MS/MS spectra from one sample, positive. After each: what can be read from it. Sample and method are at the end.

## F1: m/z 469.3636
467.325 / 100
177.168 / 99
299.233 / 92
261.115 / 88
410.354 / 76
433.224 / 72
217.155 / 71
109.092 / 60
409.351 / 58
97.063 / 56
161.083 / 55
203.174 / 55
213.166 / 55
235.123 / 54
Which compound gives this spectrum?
Ion formula probably C31H49O3+. This scan alone may not settle the call. Much of the strong signal is not assigned to this ion. Retention time: 7.8 min.

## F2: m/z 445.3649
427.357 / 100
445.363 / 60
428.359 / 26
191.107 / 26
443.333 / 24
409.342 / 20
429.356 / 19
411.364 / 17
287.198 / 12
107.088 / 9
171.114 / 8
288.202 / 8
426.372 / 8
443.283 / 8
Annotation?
Ion formula probably C29H49O3+. Retention time: 7.6 min.
Peak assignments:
  445.363 = precursor
  427.357 = C29H47O2+ (H2O lost)
  287.198 = C19H27O2+ (C10H22O lost)
  191.107 = C12H15O2+

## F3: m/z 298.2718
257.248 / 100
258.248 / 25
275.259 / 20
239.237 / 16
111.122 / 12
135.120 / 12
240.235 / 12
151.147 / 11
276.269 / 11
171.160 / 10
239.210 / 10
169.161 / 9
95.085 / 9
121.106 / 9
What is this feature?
Ion formula probably C18H36NO2+. Retention time: 7.7 min.
Peak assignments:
  257.248 = C16H33O2+ (C2H3N lost)
  239.237 = C16H31O+ (C2H5NO lost)
  151.147 = C11H19+ (C7H17NO2 lost)
  95.085 = C7H11+

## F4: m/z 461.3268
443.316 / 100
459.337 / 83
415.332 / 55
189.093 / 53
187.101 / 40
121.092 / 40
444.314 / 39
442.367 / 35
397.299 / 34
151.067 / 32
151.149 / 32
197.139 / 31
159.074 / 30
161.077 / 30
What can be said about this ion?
Mass differences fit H2O to 443.316. Fragments with one fitting formula: 151.149 C11H19+. Formula: undetermined. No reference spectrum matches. Retention time: 7.6 min.

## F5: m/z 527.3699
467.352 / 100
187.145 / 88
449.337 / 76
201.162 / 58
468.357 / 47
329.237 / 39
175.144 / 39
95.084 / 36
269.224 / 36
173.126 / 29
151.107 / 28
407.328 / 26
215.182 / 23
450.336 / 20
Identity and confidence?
Ion formula probably C33H51O5+. Retention time: 7.9 min.
Peak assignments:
  467.352 = C31H47O3+ (C2H4O2 lost)
  449.337 = C31H45O2+ (C2H6O3 lost)
  407.328 = C29H43O+ (C4H8O4 lost)
  269.224 = C20H29+
  215.182 = C16H23+
  201.162 = C15H21+
  95.084 = C7H11+
Chance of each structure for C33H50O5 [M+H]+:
  COC(=O)C12CCC3(C)C(=CCC4C5(C)CCC(=O)C(C)(C)C5CCC43C)C1CC(C)(C)C(OC(C)=O)C2: 20%
  none of these: 80%

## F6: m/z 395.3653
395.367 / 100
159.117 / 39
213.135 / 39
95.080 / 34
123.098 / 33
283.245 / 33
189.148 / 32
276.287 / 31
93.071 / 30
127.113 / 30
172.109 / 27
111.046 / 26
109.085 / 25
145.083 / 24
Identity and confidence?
Ion formula probably C29H47+. This scan alone may not settle the call. Much of the strong signal is not assigned to this ion. Retention time: 7.7 min.

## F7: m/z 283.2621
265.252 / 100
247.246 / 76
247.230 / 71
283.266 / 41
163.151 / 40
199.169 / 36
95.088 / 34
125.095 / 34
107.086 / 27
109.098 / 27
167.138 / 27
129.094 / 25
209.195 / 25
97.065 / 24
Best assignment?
The ion is C18H35O2+. Much of the strong signal is not assigned to this ion. Retention time: 7.8 min.

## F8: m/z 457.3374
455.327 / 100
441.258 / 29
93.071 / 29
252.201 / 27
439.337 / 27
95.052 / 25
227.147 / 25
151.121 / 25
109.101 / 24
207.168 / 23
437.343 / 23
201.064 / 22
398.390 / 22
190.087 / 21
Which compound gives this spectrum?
Fragments with one fitting formula: 93.071 C7H9+. Formula: undetermined. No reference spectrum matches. Retention time: 7.5 min.

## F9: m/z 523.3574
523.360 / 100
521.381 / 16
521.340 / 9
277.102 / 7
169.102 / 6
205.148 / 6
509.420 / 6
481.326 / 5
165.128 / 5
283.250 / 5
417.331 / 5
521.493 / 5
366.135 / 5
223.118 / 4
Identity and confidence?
The ion is C28H52NaO7+. This ion alone may not settle the call. Retention time: 7.8 min.

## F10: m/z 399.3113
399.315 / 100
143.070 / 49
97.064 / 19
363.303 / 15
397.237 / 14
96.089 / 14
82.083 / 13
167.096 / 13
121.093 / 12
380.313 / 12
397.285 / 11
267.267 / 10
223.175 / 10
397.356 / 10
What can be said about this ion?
Ion formula probably C23H43O5+. This scan alone may not settle the call. Retention time: 7.7 min.

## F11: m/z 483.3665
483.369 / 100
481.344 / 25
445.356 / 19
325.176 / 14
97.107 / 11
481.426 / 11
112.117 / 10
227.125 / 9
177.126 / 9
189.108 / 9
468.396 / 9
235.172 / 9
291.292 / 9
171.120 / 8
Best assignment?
Ion formula probably C28H51O6+. This ion alone may not settle the call. Retention time: 7.8 min.

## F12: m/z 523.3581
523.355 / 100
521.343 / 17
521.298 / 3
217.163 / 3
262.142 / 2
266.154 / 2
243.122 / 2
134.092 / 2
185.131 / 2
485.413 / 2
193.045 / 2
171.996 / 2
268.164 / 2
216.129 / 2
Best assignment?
The ion is C28H52NaO7+. This ion alone may not settle the call. Retention time: 7.8 min.

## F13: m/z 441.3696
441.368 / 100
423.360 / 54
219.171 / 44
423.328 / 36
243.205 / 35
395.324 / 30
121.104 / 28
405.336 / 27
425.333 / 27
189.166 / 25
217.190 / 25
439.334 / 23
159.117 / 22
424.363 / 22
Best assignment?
Ion formula probably C30H49O2+. Much of the strong signal is not assigned to this ion. Retention time: 7.5 min.

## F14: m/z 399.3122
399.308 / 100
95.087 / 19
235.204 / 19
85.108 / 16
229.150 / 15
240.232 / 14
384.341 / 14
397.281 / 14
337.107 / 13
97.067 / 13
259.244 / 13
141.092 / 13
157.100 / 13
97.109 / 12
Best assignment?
Ion formula probably C23H43O5+. This scan alone may not settle the call. Retention time: 7.8 min.

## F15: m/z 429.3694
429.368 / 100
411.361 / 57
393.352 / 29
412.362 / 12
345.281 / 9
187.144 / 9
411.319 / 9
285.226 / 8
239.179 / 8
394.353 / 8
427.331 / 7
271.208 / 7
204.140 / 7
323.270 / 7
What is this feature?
Ion formula probably C29H49O2+. Retention time: 7.6 min.
Peak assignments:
  429.368 = precursor
  411.361 = C29H47O+ (H2O lost)
  393.352 = C29H45+ (2 H2O lost)
  345.281 = C23H37O2+ (C6H12 lost)
  271.208 = C19H27O+ (C10H22O lost)

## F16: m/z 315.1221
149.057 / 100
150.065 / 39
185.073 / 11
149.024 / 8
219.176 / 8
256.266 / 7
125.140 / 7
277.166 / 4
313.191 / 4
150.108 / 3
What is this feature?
The ion is C18H19O5+. This scan alone may not settle the call. Much of the strong signal is not assigned to this ion. Retention time: 7.9 min.

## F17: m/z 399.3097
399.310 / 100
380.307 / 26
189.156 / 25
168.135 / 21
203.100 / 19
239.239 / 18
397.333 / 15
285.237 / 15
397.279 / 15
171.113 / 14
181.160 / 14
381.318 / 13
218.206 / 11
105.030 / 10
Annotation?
Ion formula probably C23H43O5+. This scan alone may not settle the call. Much of the strong signal is not assigned to this ion. Retention time: 7.6 min.

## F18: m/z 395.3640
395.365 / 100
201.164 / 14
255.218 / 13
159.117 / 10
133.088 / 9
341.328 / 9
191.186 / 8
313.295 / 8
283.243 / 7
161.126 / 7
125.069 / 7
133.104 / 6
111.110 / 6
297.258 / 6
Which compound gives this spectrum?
Ion formula probably C29H47+. This scan alone may not settle the call. Retention time: 7.9 min.

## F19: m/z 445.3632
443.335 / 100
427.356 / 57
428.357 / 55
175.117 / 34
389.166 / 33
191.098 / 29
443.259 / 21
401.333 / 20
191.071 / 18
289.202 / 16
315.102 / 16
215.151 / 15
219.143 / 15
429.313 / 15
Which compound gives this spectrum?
Ion formula probably C29H49O3+. This scan alone may not settle the call. Much of the strong signal is not assigned to this ion. Retention time: 7.7 min.

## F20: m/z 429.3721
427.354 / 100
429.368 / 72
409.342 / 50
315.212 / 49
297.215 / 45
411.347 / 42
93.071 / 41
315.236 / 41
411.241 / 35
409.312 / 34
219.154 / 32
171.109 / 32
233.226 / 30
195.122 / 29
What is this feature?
Ion formula probably C29H49O2+. This scan alone may not settle the call. Much of the strong signal is not assigned to this ion. Retention time: 7.6 min.

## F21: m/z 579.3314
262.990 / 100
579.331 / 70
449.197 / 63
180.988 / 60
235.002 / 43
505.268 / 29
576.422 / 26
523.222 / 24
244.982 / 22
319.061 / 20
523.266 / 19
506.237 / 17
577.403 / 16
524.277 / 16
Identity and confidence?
Ion formula probably C28H52O10P+. This scan alone may not settle the call. Retention time: 7.5 min.

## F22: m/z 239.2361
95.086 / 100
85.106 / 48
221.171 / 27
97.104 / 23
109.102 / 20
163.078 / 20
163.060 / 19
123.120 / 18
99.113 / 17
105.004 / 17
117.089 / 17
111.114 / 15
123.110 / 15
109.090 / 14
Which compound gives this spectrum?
Ion formula probably C16H31O+. Much of the strong signal is not assigned to this ion. Retention time: 7.6 min.

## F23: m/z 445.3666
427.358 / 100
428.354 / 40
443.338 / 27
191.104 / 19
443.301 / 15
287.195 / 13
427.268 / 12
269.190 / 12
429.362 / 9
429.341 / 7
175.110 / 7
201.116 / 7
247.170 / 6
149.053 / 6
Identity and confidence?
Ion formula probably C29H49O3+. Much of the strong signal is not assigned to this ion. Retention time: 7.7 min.

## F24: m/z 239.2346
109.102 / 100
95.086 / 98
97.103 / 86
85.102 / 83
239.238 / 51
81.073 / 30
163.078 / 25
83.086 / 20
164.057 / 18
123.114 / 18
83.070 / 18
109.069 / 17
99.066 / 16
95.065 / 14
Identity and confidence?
The ion is C16H31O+. This scan alone may not settle the call. Retention time: 7.6 min.

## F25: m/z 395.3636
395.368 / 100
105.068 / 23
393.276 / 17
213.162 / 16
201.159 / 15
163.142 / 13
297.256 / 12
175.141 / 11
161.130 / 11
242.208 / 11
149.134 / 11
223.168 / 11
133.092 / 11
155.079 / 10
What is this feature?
Ion formula probably C29H47+. This scan alone may not settle the call. Retention time: 7.9 min.

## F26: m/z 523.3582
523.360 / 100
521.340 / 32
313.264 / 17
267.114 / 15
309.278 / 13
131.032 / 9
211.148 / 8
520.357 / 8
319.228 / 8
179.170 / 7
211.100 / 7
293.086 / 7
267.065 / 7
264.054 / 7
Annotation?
The ion is C28H52NaO7+. This ion alone may not settle the call. Retention time: 7.7 min.

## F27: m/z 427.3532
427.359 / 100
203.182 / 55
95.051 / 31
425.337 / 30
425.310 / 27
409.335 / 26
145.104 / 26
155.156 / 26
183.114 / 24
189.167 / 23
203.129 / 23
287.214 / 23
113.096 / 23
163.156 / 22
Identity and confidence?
Ion formula probably C29H47O2+. This scan alone may not settle the call. Much of the strong signal is not assigned to this ion. Retention time: 7.8 min.

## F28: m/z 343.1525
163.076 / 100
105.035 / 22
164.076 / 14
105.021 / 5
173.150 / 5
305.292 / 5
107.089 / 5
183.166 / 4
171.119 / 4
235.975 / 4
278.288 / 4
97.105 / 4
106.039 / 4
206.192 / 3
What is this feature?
[M+H]+ of C20H22O5; best candidate, uncertain: Di(propylene glycol) dibenzoate, CC(COCC(C)OC(=O)c1ccccc1)OC(=O)c1ccccc1. This scan alone may not settle the call. Retention time: 7.6 min.
Peak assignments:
  163.076 = C10H11O2+ (C10H12O3 lost)
  105.035 = C7H5O+
Chance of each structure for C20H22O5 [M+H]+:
  Di(propylene glycol) dibenzoate, CC(COCC(C)OC(=O)c1ccccc1)OC(=O)c1ccccc1: 65%
  3-(3-benzoyloxypropoxy)propyl benzoate, O=C(OCCCOCCCOC(=O)c1ccccc1)c1ccccc1: 8%
  2-(2-benzoyloxypropoxy)propyl benzoate, CC(COC(=O)c1ccccc1)OCC(C)OC(=O)c1ccccc1: 7%
  3-(2-benzoyloxypropoxy)propyl benzoate, CC(COCCCOC(=O)c1ccccc1)OC(=O)c1ccccc1: 3%
  none of these: 17%

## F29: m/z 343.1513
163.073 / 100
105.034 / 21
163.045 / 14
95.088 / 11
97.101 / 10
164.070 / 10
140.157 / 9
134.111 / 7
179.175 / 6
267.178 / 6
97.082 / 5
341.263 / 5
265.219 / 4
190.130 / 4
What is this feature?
The ion is C20H23O5+. This scan alone may not settle the call. Much of the strong signal is not assigned to this ion. Retention time: 7.5 min.

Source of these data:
Source: Homo sapiens
Instrument: maXis
Sample: treatment: decomposition of donor body outdoors; extract: 80% methanol; material: skin swab; clinical group: deceased; method: reverse phase C18, positive ESI, maXis II
Project: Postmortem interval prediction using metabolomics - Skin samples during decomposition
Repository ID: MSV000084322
